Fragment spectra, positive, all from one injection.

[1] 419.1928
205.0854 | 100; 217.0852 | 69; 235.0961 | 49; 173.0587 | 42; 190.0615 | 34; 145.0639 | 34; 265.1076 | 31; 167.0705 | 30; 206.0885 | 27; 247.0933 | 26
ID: Reads as metal adduct ion. tR 183 s.

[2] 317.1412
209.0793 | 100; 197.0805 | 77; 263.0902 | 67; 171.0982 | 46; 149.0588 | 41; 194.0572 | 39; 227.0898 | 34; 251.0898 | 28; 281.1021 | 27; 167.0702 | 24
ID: Probably not a sample metabolite as such: calcium adduct ion, CaC15H26O3Na+. tR 137 s.

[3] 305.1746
137.0608 | 100 = C8H9O2+; 138.0611 | 21; 122.0349 | 18; 285.2812 | 13; 110.0713 | 7; 261.0876 | 7; 149.9701 | 7; 115.0532 | 6 = C9H7+; 131.1064 | 6 = C7H15O2+; 255.1339 | 6 = C17H19O2+
ID: Ion C18H25O4+, likely [M+H]+ of C18H24O4; structure open. tR 132 s.

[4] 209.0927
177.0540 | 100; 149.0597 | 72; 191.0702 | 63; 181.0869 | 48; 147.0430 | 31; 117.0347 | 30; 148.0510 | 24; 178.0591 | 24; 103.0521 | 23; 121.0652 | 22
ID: Ion formula probably C10H13N2O3+. This scan alone may not settle the call. tR 182 s.

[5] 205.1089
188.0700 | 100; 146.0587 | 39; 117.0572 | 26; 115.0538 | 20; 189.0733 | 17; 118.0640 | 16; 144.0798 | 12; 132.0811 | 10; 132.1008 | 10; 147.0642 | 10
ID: Probably not a sample metabolite as such: calcium adduct ion, CaC6H19N3O2+. tR 48 s.

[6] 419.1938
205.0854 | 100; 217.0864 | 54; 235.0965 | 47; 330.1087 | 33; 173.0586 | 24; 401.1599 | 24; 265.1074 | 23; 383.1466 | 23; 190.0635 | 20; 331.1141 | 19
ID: Reads as metal adduct ion. tR 217 s.

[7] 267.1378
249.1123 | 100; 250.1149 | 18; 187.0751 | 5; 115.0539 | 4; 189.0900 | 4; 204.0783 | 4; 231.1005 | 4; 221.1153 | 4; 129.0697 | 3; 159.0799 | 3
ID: Reads as metal adduct ion. tR 162 s.

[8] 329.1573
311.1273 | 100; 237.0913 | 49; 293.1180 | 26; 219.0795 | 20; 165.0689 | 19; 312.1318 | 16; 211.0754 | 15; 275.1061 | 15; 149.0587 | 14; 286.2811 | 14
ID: Reads as metal adduct ion. tR 169 s.

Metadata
Source: Homo sapiens
Mass spectrometer: maXis
This injection: material: skin swab
Dataset: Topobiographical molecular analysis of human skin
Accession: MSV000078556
